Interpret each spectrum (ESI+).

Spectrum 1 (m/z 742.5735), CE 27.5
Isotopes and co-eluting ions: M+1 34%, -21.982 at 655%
1) 683.5015 (681) <C37H73NaO7P+ (C3H9N lost)>
2) 537.5250 (622) <C35H69O3+>
3) 423.2352 (193)
4) 184.0740 (724)
5) 149.9697 (162)
6) 146.9821 (1000) <C2H5NaO4P+>
7) 91.9544 (238)
8) 91.9485 (370)
9) 86.0967 (609) <C5H12N+>
10) 85.1013 (382) <C6H13+>
11) 76.9280 (165)
12) 71.0858 (642) <C5H11+>
13) 66.9639 (131)
14) 65.8956 (135)
15) 57.0703 (455) <C4H9+>
16) 57.0339 (193) <C3H5O+>
Interpretation: Likely formula C40H82NO7P ([M+Na]+, ion C40H82NNaO7P+). Confidence 0.84. It comes off at 743 s.

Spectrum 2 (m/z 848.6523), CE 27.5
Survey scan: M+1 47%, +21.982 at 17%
1) 848.6574 (76) <C50H91NO7P+ (precursor)>
2) 665.5488 (84)
3) 598.3150 (41)
4) 250.3111 (33)
5) 200.0735 (32)
6) 184.0740 (1000) <C5H15NO4P+>
7) 164.1728 (31)
8) 146.9820 (142)
9) 108.9294 (27)
10) 91.9502 (106)
11) 86.0969 (105) <C5H12N+>
Interpretation: Likely formula C50H90NO7P ([M+H]+, ion C50H91NO7P+). A better scan would help confirm this. Confidence 0.82. It comes off at 743 s.

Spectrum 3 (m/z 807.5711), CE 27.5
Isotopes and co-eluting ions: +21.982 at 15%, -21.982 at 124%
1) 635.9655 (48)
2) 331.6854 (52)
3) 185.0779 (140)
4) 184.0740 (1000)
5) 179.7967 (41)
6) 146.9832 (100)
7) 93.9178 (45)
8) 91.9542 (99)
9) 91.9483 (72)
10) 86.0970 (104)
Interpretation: Likely the lipid PC 38:6 (C46H80NO8P, [M+H]+). What was isolated is the M+1 isotope of that ion. Confidence 0.75. It comes off at 743 s.

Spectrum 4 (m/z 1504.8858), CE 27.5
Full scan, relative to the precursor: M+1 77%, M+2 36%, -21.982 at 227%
1) 1460.9021 (43) <C72H131N3NaO25+ (CO2 lost)>
2) 1197.8004 (1000)
3) 994.7203 (95)
4) 133.0899 (58)
Interpretation: Likely formula C73H131N3O27 ([M+Na]+, ion C73H131N3NaO27+). Another ion of the same compound would help confirm this. Confidence 0.70. It comes off at 746 s.

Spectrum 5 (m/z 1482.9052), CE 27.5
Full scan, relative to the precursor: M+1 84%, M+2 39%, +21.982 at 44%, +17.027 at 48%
1) 792.6724 (38)
2) 630.6207 (141)
3) 614.6234 (22)
4) 612.6102 (60)
5) 366.1403 (36)
6) 308.0981 (20)
7) 290.0877 (139) <C11H16NO8+>
8) 282.2797 (88) <C18H36NO+>
9) 272.0779 (21)
10) 264.2693 (771) <C18H34N+>
11) 252.2698 (59) <C17H34N+>
12) 204.0873 (1000) <C8H14NO5+>
13) 197.0452 (22)
14) 186.0767 (587) <C8H12NO4+>
15) 168.0661 (104) <C8H10NO3+>
16) 144.0659 (225) <C6H10NO3+>
17) 138.0554 (184) <C7H8NO2+>
18) 126.0554 (246) <C6H8NO2+>
Interpretation: Likely formula C73H131N3O27 ([M+H]+, ion C73H132N3O27+). Confidence 0.75. It comes off at 746 s.
Chance of each structure for C73H131N3O27 [M+H]+: CCCCCCCCC=CCCCCCCCCCCCCCC(=O)NC(COC1OC(CO)C(OC2OC(CO)C(OC3OC(CO)C(O)C(O)C3NC(C)=O)C(OC3(C(=O)O)CC(O)C(NC(=O)CO)C(C(O)C(O)CO)O3)C2O)C(O)C1O)C(O)C=CCCCCCCCCCCCCC: 0.10 | something else: 0.90

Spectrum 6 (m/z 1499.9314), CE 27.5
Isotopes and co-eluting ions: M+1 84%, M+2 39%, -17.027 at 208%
1) 792.6738 (36)
2) 630.6198 (173)
3) 614.6255 (26)
4) 612.6099 (57)
5) 366.1415 (45) <C14H24NO10+>
6) 308.0985 (34)
7) 290.0877 (141) <C11H16NO8+>
8) 282.2801 (74) <C18H36NO+>
9) 264.2693 (680) <C18H34N+>
10) 252.2698 (53) <C17H34N+>
11) 204.0873 (1000) <C8H14NO5+>
12) 186.0767 (471) <C8H12NO4+>
13) 168.0663 (73) <C8H10NO3+>
14) 144.0659 (194) <C6H10NO3+>
15) 138.0554 (166) <C7H8NO2+>
16) 126.0553 (192) <C6H8NO2+>
Interpretation: Ion formula probably C73H135N4O27+. Another ion of the same compound would help confirm this. Confidence 0.74. It comes off at 746 s.

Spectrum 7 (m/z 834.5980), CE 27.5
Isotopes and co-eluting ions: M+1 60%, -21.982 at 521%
1) 834.5955 (40) <C46H86NNaO8P+ (precursor)>
2) 775.5261 (150) <C43H77NaO8P+ (C3H9N lost)>
3) 651.5341 (934)
4) 629.5538 (145)
5) 491.2534 (56) <C25H41NaO6P+>
6) 341.3063 (79) <C21H41O3+>
7) 188.0094 (26)
8) 184.0740 (867)
9) 162.9557 (22)
10) 146.9823 (1000) <C2H5NaO4P+>
11) 125.0002 (22)
12) 109.1019 (35)
13) 97.1020 (24)
14) 95.0860 (29)
15) 93.0701 (30)
16) 91.9541 (34)
17) 91.9482 (24)
18) 86.0967 (507) <C5H12N+>
19) 85.1015 (33)
20) 81.0703 (36)
21) 71.0733 (32)
22) 67.0546 (23)
Interpretation: Likely formula C46H86NO8P ([M+Na]+, ion C46H86NNaO8P+). Confidence 0.82. It comes off at 747 s.

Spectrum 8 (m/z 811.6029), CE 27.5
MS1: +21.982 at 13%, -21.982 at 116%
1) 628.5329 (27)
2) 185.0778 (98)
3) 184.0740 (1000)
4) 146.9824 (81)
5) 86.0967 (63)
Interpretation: Likely the lipid PC 38:4 (C46H84NO8P, [M+H]+). What was isolated is the M+1 isotope of that ion. Confidence 0.88. It comes off at 747 s.

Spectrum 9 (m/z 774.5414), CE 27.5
1) 731.4998 (116) <C41H73NaO7P+ (C2H5N lost)>
2) 633.5247 (115)
3) 463.2214 (75) <C23H37NaO6P+>
4) 352.0627 (36)
5) 307.3006 (49) <C21H39O+>
6) 186.0785 (35)
7) 185.0775 (97)
8) 184.0740 (1000)
9) 164.0089 (184) <C2H8NNaO4P+>
10) 145.9983 (41) <C2H6NNaO3P+>
11) 121.1017 (24)
12) 120.9666 (157)
13) 109.1017 (20)
14) 95.0857 (24)
15) 91.9543 (58)
16) 91.9479 (36)
17) 86.0968 (20)
18) 83.0859 (22)
19) 81.0702 (31)
20) 69.0338 (22)
Interpretation: Ion formula probably C43H78NNaO7P+. Another ion of the same compound would help confirm this. Confidence 0.87. The spectrum may be mixed. It comes off at 747 s.

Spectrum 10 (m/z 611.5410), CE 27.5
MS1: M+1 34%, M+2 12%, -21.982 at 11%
1) 307.3010 (1000) <C21H39O+>
2) 135.1176 (353) <C10H15+>
3) 123.1174 (292) <C9H15+>
4) 121.1024 (654) <C9H13+>
5) 119.0860 (258) <C9H11+>
6) 109.1021 (553) <C8H13+>
7) 107.0863 (373) <C8H11+>
8) 105.0708 (256) <C8H9+>
9) 97.1018 (204) <C7H13+>
10) 97.0656 (636) <C6H9O+>
11) 95.0860 (829) <C7H11+>
12) 93.0704 (588) <C7H9+>
13) 91.9539 (592)
14) 91.0550 (281) <C7H7+>
15) 83.0862 (661) <C6H11+>
16) 83.0495 (231) <C5H7O+>
17) 81.0703 (865) <C6H9+>
18) 79.0548 (372) <C6H7+>
19) 69.0705 (582) <C5H9+>
20) 69.0340 (447) <C4H5O+>
21) 67.0548 (607) <C5H7+>
22) 57.0705 (383) <C4H9+>
Interpretation: Ion formula probably C41H71O3+. It comes off at 747 s.

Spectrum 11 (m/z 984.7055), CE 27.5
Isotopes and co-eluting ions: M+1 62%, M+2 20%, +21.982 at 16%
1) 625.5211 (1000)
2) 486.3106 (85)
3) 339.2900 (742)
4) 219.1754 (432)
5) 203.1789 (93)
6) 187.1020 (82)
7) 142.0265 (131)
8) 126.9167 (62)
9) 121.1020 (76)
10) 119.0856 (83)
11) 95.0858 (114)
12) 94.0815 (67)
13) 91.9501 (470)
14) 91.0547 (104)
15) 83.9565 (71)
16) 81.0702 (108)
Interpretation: Fragments with one fitting formula: 121.1020 C9H13+, 119.0856 C9H11+, 95.0858 C7H11+, 91.0547 C7H7+, 81.0702 C6H9+. It comes off at 747 s.

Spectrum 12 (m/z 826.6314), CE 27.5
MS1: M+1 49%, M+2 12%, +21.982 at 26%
1) 222.0143 (25)
2) 186.0783 (23)
3) 185.0773 (23)
4) 184.0739 (1000) <C5H15NO4P+>
5) 125.0006 (22)
6) 86.0969 (46) <C5H12N+>
Interpretation: Ion formula probably C47H89NO8P+. Class: Glycerophospholipids. Confidence 0.87. It comes off at 749 s.

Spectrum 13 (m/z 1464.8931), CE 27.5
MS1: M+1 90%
1) 716.2778 (216)
2) 639.5345 (214)
3) 600.4926 (197)
4) 445.8947 (221) <C3N3O23+>
5) 438.2077 (222)
6) 264.2690 (1000) <C18H34N+>
7) 204.0883 (436) <C8H14NO5+>
8) 186.0768 (391) <C8H12NO4+>
9) 153.8710 (171)
10) 138.0553 (236) <C7H8NO2+>
11) 102.1048 (161)
Interpretation: Ion formula probably C73H130N3O26+. Another ion of the same compound would help confirm this. Confidence 0.73. It comes off at 750 s.

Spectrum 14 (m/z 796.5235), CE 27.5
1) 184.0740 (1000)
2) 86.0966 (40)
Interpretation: Likely the lipid PC 34:2 (C42H80NO8P, [M+K]+). Another ion of the same compound would help confirm this. Confidence 0.86. The spectrum may be mixed. It comes off at 750 s.

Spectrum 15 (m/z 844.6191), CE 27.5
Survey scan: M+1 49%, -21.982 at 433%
1) 785.5390 (675)
2) 661.5516 (718)
3) 639.5742 (253)
4) 314.0195 (190)
5) 184.0741 (644)
6) 146.9824 (1000) <C2H5NaO4P+>
7) 101.8969 (174)
8) 91.9508 (788)
9) 86.0968 (650) <C5H12N+>
10) 85.1016 (220) <C6H13+>
11) 71.0859 (361) <C5H11+>
Interpretation: Likely the lipid PC O-40:5 (C48H88NO7P, [M+Na]+). Confidence 0.89. It comes off at 752 s.

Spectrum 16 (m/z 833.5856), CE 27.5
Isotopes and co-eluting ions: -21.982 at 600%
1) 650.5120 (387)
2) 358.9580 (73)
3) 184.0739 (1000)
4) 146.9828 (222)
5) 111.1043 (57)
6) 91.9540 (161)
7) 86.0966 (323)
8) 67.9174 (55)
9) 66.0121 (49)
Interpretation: Likely the lipid PC 40:7 (C48H82NO8P, [M+H]+). What was isolated is the M+1 isotope of that ion. Confidence 0.87. It comes off at 752 s.

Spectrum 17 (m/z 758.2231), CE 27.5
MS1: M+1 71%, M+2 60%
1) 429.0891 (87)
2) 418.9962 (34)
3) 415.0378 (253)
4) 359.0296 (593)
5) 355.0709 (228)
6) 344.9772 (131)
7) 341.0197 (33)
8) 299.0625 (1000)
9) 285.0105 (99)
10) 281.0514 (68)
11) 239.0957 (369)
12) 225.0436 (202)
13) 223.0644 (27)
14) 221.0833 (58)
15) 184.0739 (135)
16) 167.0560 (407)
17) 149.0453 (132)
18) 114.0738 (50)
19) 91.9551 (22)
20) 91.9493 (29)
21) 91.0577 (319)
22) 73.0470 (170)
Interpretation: Likely siloxane background ion. Confidence 0.95. It comes off at 752 s.

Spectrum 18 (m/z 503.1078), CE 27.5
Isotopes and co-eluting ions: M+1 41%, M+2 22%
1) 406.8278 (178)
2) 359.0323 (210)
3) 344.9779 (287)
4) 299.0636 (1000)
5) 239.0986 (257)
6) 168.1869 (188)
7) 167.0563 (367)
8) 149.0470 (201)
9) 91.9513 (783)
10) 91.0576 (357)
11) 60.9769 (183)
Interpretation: Likely siloxane background ion. Confidence 0.95. It comes off at 752 s.

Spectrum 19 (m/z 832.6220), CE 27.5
1) 649.5208 (323)
2) 627.5326 (58)
3) 531.5657 (28)
4) 514.9161 (31)
5) 448.3939 (27)
6) 335.8495 (26)
7) 184.0739 (1000) <C5H15NO4P+>
8) 146.9822 (286)
9) 116.1442 (25)
10) 104.1057 (28)
11) 99.1258 (25)
12) 91.9512 (133)
13) 86.0968 (160) <C5H12N+>
14) 61.9171 (23)
Interpretation: Ion formula probably C49H87NO7P+. The spectrum may be mixed. It comes off at 753 s.

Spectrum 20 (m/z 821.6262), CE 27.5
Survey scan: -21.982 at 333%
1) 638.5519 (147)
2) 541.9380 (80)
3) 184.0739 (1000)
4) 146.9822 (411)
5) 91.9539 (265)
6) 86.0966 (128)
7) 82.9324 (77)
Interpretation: A weak lead: PC O-40:6, C48H86NO7P, [M+H]+. What was isolated is the M+1 isotope of that ion. Confidence 0.52. It comes off at 753 s.

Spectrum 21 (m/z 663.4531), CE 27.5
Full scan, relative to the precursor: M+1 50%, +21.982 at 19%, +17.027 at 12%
1) 607.3997 (139)
2) 551.3298 (352) <C34H48O4P+ (C8H16 lost)>
3) 549.8094 (92)
4) 495.2682 (1000) <C30H40O4P+ (C12H24 lost)>
5) 467.2558 (103)
6) 439.2066 (274) <C26H32O4P+>
7) 326.9512 (93)
8) 260.2393 (107)
9) 91.9515 (331)
10) 88.9327 (84)
11) 57.0706 (104) <C4H9+>
Interpretation: Tentatively Tris(2,4-di-tert-butylphenyl)phosphate, CC(C)(C)c1ccc(OP(=O)(Oc2ccc(C(C)(C)C)cc2C(C)(C)C)Oc2ccc(C(C)(C)C)cc2C(C)(C)C)c(C(C)(C)C)c1 (C42H63O4P, [M+H]+). A better scan would help confirm this. Confidence 0.64. It comes off at 753 s.
Chance of each structure for C42H63O4P [M+H]+: Tris(2,4-di-tert-butylphenyl)phosphate, CC(C)(C)c1ccc(OP(=O)(Oc2ccc(C(C)(C)C)cc2C(C)(C)C)Oc2ccc(C(C)(C)C)cc2C(C)(C)C)c(C(C)(C)C)c1: 0.64 | tris(3,5-ditert-butylphenyl) phosphate, CC(C)(C)c1cc(OP(=O)(Oc2cc(C(C)(C)C)cc(C(C)(C)C)c2)Oc2cc(C(C)(C)C)cc(C(C)(C)C)c2)cc(C(C)(C)C)c1: 0.06 | something else: 0.30

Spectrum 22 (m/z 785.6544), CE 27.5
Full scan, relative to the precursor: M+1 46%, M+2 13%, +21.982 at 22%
1) 184.0741 (1000) <C5H15NO4P+>
2) 146.9824 (20)
3) 86.0967 (43) <C5H12N+>
Interpretation: Likely formula C45H89N2O6P ([M+H]+, ion C45H90N2O6P+). Confidence 0.86. It comes off at 755 s.

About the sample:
Organism: Mus musculus
Mass spectrometer: Thermo Q Exactive Orbitrap
Sample: material: blood plasma; medium: control diet; treatment: vehicle; diet: ctrl; sample source: Plasma; chromatography: Reversed phase; Thermo Acclaim C30 (150 x 2.1mm,3um)
Data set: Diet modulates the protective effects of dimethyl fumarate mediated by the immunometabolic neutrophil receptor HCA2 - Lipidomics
